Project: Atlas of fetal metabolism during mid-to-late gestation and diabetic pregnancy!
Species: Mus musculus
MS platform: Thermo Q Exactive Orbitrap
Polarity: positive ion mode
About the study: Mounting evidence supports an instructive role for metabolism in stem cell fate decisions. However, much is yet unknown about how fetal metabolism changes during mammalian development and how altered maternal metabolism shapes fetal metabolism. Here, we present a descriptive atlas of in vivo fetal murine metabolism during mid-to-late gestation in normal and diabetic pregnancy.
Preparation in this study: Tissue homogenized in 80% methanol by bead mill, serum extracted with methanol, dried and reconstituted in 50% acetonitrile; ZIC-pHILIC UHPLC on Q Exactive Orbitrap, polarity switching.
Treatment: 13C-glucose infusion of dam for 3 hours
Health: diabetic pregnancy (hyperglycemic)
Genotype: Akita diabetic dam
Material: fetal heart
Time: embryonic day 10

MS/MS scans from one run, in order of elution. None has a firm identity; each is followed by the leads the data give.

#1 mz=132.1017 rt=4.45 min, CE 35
86.0968   1000 C5H12N+ (loss of CH2O2)
132.1018   42 precursor
-> Ion C6H14NO2+, likely [M+H]+ of C6H13NO2; structure open. Likely class: Carboxylic acids and derivatives.
Ranked candidates for C6H13NO2 [M+H]+: Isoleucine, CCC(C)C(N)C(=O)O: 27% | Leucine, CC(C)CC(N)C(=O)O: 5% | other: 68%

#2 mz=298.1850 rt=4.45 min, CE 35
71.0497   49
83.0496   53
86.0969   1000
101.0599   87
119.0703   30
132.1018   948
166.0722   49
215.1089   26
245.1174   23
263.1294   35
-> Formula candidates: C12H28NO7+ 0.88. If C12H28NO7+: fragments: 101.0599 C5H9O2+, 83.0496 C5H7O+, 71.0497 C4H7O+.

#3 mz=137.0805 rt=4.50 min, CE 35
55.0550   26
71.0497   1000 C4H7O+ (loss of CH6O3)
83.0495   294 C5H7O+ (loss of 3 H2O)
89.0601   92 C4H9O2+ (loss of CH4O2)
101.0600   121 C5H9O2+ (loss of 2 H2O)
119.0703   327 C5H11O3+ (loss of H2O)
137.0816   32 precursor
-> Likely Pentaerythritol, OCC(CO)(CO)CO (C5H12O4, [M+H]+). Likely class: Organooxygen compounds.
Ranked candidates for C5H12O4 [M+H]+: Pentaerythritol, OCC(CO)(CO)CO: 73% | 2-Methylerythritol, CC(O)(CO)C(O)CO: 4% | other: 23%

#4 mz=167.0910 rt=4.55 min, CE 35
57.0342   522 C3H5O+
75.0446   1000 C3H7O2+ (loss of C3H8O3)
87.0444   147 C4H7O2+ (loss of C2H8O3)
93.0549   179 C3H9O3+ (loss of C3H6O2)
119.0705   79 C5H11O3+ (loss of CH4O2)
120.0810   74
121.0842   575
123.0556   93
131.0703   70 C6H11O3+ (loss of 2 H2O)
167.0915   54 precursor
-> Likely Diglycerol, OCC(O)COCC(O)CO (C6H14O5, [M+H]+). Likely class: Glycerolipids.
Ranked candidates for C6H14O5 [M+H]+: Diglycerol, OCC(O)COCC(O)CO: 71% | other: 29%

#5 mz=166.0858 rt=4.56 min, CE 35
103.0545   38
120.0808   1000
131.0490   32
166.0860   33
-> Neutral losses: CH2O2 to 120.0808. Low-mass fragments fit 120.0808 C8H10N+. Commonly read as 120.0808 (phenylalanine immonium), though other structures fit.

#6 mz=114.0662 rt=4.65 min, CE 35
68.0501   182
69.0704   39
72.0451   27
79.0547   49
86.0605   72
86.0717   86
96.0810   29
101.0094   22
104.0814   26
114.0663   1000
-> The ion is C4H8N3O+.

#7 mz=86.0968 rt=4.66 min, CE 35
56.0501   38 C3H6N+ (loss of C2H6)
57.0580   87
58.0660   34 C3H8N+ (loss of C2H4)
67.0547   26
68.9977   14
69.0705   610 C5H9+ (loss of NH3)
86.0968   1000 precursor
-> Ion C5H12N+, likely [M+H]+ of C5H11N; structure open.

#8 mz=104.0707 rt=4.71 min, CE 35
56.0502   276 C3H6N+ (loss of CH4O2)
57.0342   139 C3H5O+ (loss of CH5NO)
58.0658   53 C3H8N+ (loss of CH2O2)
61.0113   810
75.0446   38
86.0605   1000 C4H8NO+ (loss of H2O)
104.0708   926 precursor
-> [M+H]+ of C4H9NO2; best candidate, uncertain: 3-aminoisobutanoic acid, CC(CN)C(=O)O.
Ranked candidates for C4H9NO2 [M+H]+: 3-aminoisobutanoic acid, CC(CN)C(=O)O: 61% | other: 39%

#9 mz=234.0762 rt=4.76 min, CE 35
112.0733   173 C4H11NNaO+
144.9927   1000 C3H6NaO3S+ (loss of C4H11NO)
155.0706   35
163.0039   46 C3H8NaO4S+ (loss of C4H9N)
173.0813   25
217.1085   45
234.0762   326 precursor
-> [M+Na]+ of C7H17NO4S; best candidate, uncertain: C[N+](C)(CCO)CCCS(=O)(=O)[O-]. Likely class: Organic sulfonic acids and derivatives.
Ranked candidates for C7H17NO4S [M+Na]+: C[N+](C)(CCO)CCCS(=O)(=O)[O-]: 58% | other: 42%

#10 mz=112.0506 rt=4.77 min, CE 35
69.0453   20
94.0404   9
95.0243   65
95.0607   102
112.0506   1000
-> The ion is C4H6N3O+.

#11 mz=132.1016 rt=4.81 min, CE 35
69.0705   50 C5H9+ (loss of CH5NO2)
86.0968   1000 C5H12N+ (loss of CH2O2)
132.1019   37 precursor
-> Ion C6H14NO2+, likely [M+H]+ of C6H13NO2; structure open. Likely class: Carboxylic acids and derivatives.
Ranked candidates for C6H13NO2 [M+H]+: Leucine, CC(C)CC(N)C(=O)O: 32% | Isoleucine, CCC(C)C(N)C(=O)O: 9% | Norleucine, CCCCC(N)C(=O)O: 4% | other: 55%

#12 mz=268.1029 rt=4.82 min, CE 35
86.0969   262
110.9990   23
122.9779   22
132.1016   210
136.0616   1000 C5H6N5+ protonated adenine
137.0457   159 C5H5N4O+
152.0565   97 C5H6N5O+
177.0927   23
268.1038   48 precursor
-> Likely Adenosine, Nc1ncnc2c1ncn2C1OC(CO)C(O)C1O (C10H13N5O4, [M+H]+).
Ranked candidates for C10H13N5O4 [M+H]+: Adenosine, Nc1ncnc2c1ncn2C1OC(CO)C(O)C1O: 82% | other: 18%

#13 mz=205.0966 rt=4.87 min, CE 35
60.0814   104
85.0288   1000 C4H5O2+
86.0321   492
118.0653   38
144.0806   88 C10H10N+ (loss of CH3NO2)
145.0493   74
145.1049   47
146.0612   425
159.0915   67 C10H11N2+ tryptophan immonium
188.0703   553 C11H10NO2+ (loss of NH3)
-> Likely Tryptophan, NC(Cc1c[nH]c2ccccc12)C(=O)O (C11H12N2O2, [M+H]+). Likely class: Indoles and derivatives. The spectrum may be mixed.
Ranked candidates for C11H12N2O2 [M+H]+: Tryptophan, NC(Cc1c[nH]c2ccccc12)C(=O)O: 80% | other: 20%

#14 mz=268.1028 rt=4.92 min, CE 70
72.9906   26
94.0404   38
110.0351   90 C4H4N3O+
119.0352   82 C5H3N4+
130.0027   33
136.0617   62 C5H6N5+
137.0456   1000 C5H5N4O+
143.8699   33
169.0869   31
190.2206   38
-> [M+H]+ of C10H13N5O4; a weak lead is Adenosine, Nc1ncnc2c1ncn2C1OC(CO)C(O)C1O or something close to it. Likely class: Purine nucleosides.
Ranked candidates for C10H13N5O4 [M+H]+: Adenosine, Nc1ncnc2c1ncn2C1OC(CO)C(O)C1O: 37% | other: 63%

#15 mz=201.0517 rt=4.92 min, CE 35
71.0497   1000 C4H7O+
82.9896   227 H4O3P+
83.0495   423 C5H7O+
89.0600   145 C4H9O2+
101.0599   604 C5H9O2+ (loss of H5O4P)
119.0702   696 C5H11O3+ (loss of H3O3P)
137.0805   163
165.0307   58 C5H10O4P+ (loss of 2 H2O)
184.1335   33
201.0510   29 precursor
-> Likely OCC(CO)(CO)COP(O)O (C5H13O6P, [M+H]+).
Ranked candidates for C5H13O6P [M+H]+: OCC(CO)(CO)COP(O)O: 72% | other: 28%

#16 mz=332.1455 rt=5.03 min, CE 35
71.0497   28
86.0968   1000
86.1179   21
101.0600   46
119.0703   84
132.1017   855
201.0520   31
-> Low-mass fragments fit 119.0703 C5H11O3+, 86.0968 C5H12N+. Commonly read as 86.0968 (leucine or isoleucine immonium), though other structures fit. Formula candidates: C11H27NO8P+ 0.28; C13H22N3O7+ 0.14.

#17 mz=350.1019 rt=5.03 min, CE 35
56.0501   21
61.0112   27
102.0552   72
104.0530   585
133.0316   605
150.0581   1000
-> Low-mass fragments fit 102.0552 C4H8NO2+. Formula candidates: C15H21NNaO5S+ 0.13; C10H25NO8PS+ 0.11.

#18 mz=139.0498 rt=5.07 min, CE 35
56.9653   20
93.0451   58 C5H5N2+ (loss of CH2O2)
95.0607   83 C5H7N2+ (loss of CO2)
97.0397   14
111.0553   29 C5H7N2O+ (loss of CO)
121.0397   467 C6H5N2O+ (loss of H2O)
139.0498   1000 precursor
-> [M+H]+ of C6H6N2O2; probably Urocanic acid, O=C(O)C=Cc1cnc[nH]1 or a near isomer. Likely class: Azoles.
Ranked candidates for C6H6N2O2 [M+H]+: Urocanic acid, O=C(O)C=Cc1cnc[nH]1: 46% | other: 54%

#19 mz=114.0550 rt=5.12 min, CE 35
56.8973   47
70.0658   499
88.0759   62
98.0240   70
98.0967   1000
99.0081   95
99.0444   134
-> Neutral losses: CO2 to 70.0658. Low-mass fragments fit 99.0444 C5H7O2+, 98.0240 C4H4NO2+, 70.0658 C4H8N+. Commonly read as 70.0658 (proline immonium), though other structures fit.

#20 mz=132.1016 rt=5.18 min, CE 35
69.0705   53 C5H9+ (loss of CH5NO2)
86.0605   137 C4H8NO+ (loss of C2H6O)
86.0968   1000 C5H12N+ (loss of CH2O2)
114.0552   90
132.1017   32 precursor
-> [M+H]+ of C6H13NO2; a weak lead is Isoleucine, CCC(C)C(N)C(=O)O or something close to it. Likely class: Carboxylic acids and derivatives.
Ranked candidates for C6H13NO2 [M+H]+: Isoleucine, CCC(C)C(N)C(=O)O: 52% | Leucine, CC(C)CC(N)C(=O)O: 9% | Norleucine, CCCCC(N)C(=O)O: 3% | other: 36%

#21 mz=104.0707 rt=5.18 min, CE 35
56.0503   129 C3H6N+ (loss of CH4O2)
57.0341   152 C3H5O+ (loss of CH5NO)
58.0658   227 C3H8N+ (loss of CH2O2)
61.0113   401
68.0152   20
75.0446   48 C3H7O2+ (loss of CH3N)
86.0605   1000 C4H8NO+ (loss of H2O)
104.0708   1000 precursor
-> [M+H]+ of C4H9NO2; best candidate, uncertain: 3-aminoisobutanoic acid, CC(CN)C(=O)O.
Ranked candidates for C4H9NO2 [M+H]+: 3-aminoisobutanoic acid, CC(CN)C(=O)O: 61% | other: 39%

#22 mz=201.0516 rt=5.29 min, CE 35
71.0497   1000 C4H7O+
82.9897   254 H4O3P+
83.0496   441 C5H7O+
89.0601   142 C4H9O2+
101.0600   639 C5H9O2+ (loss of H5O4P)
119.0703   763 C5H11O3+ (loss of H3O3P)
137.0807   201
165.0310   66 C5H10O4P+ (loss of 2 H2O)
201.0522   35 precursor
-> Likely OCC(CO)(CO)COP(O)O (C5H13O6P, [M+H]+).
Ranked candidates for C5H13O6P [M+H]+: OCC(CO)(CO)COP(O)O: 72% | other: 28%

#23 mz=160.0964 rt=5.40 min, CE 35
52.9146   165
53.0202   195
59.0186   240
62.0609   1000 C2H8NO+ (loss of C5H6O2)
98.0969   268 C6H12N+ (loss of CH2O3)
102.0918   855 C5H12NO+ (loss of C2H2O2)
112.8768   226
116.0710   555 C5H10NO2+ (loss of C2H4O)
126.0553   364 C6H8NO2+ (loss of CH6O)
144.0658   421 C6H10NO3+ (loss of CH4)
-> Ion formula probably C7H14NO3+.
Ranked candidates for C7H13NO3 [M+H]+: CC(=O)CCC(=O)OCCN (in silico): 14% | other: 86%

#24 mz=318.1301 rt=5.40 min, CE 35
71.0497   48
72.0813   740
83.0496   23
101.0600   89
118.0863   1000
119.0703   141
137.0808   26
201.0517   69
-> Formula candidates: C10H25NO8P+ 0.66; C12H20N3O7+ 0.13. The first would be C10H24NO8P as [M+H]+. If C10H25NO8P+: fragment formulas: 201.0517 C5H14O6P+, 119.0703 C5H11O3+, 118.0863 C5H12NO2+, 101.0600 C5H9O2+, 72.0813 C4H10N+, 71.0497 C4H7O+.

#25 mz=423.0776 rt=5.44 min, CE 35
104.9714   21
159.0625   206 C5H12NaO4+
212.0945   42
223.0337   1000 C5H13NaO6P+
-> Ion formula probably C10H26NaO12P2+. This ion alone may not settle the call.

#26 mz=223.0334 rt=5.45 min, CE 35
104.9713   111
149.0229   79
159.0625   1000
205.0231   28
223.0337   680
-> Ion formula probably C5H13NaO6P+.

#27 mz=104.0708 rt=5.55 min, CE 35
57.0342   125 C3H5O+ (loss of CH5NO)
58.0658   1000 C3H8N+ (loss of CH2O2)
86.0605   595 C4H8NO+ (loss of H2O)
104.0708   910 precursor
-> Likely 3-aminoisobutanoic acid, CC(CN)C(=O)O (C4H9NO2, [M+H]+).
Ranked candidates for C4H9NO2 [M+H]+: 3-aminoisobutanoic acid, CC(CN)C(=O)O: 70% | other: 30%

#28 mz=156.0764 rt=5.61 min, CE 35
95.0608   80 C5H7N2+ (loss of CH3NO2)
98.9848   27
110.0714   1000 C5H8N3+ histidine immonium
138.0293   131
156.0765   269 precursor
-> Likely histidine, NC(Cc1c[nH]cn1)C(=O)O (C6H9N3O2, [M+H]+). Likely class: Carboxylic acids and derivatives.
Ranked candidates for C6H9N3O2 [M+H]+: histidine, NC(Cc1c[nH]cn1)C(=O)O: 75% | other: 25%

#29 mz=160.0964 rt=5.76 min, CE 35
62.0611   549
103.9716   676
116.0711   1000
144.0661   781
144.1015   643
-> Ion C7H14NO3+, likely [M+H]+ of C7H13NO3; structure open.

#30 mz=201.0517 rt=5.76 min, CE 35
71.0497   1000 C4H7O+
82.9897   209 H4O3P+
83.0496   412 C5H7O+
89.0602   153 C4H9O2+
101.0600   609 C5H9O2+ (loss of H5O4P)
119.0704   654 C5H11O3+ (loss of H3O3P)
137.0807   170
165.0311   44 C5H10O4P+ (loss of 2 H2O)
201.0517   39 precursor
-> Likely OCC(CO)(CO)COP(O)O (C5H13O6P, [M+H]+).
Ranked candidates for C5H13O6P [M+H]+: OCC(CO)(CO)COP(O)O: 72% | other: 28%
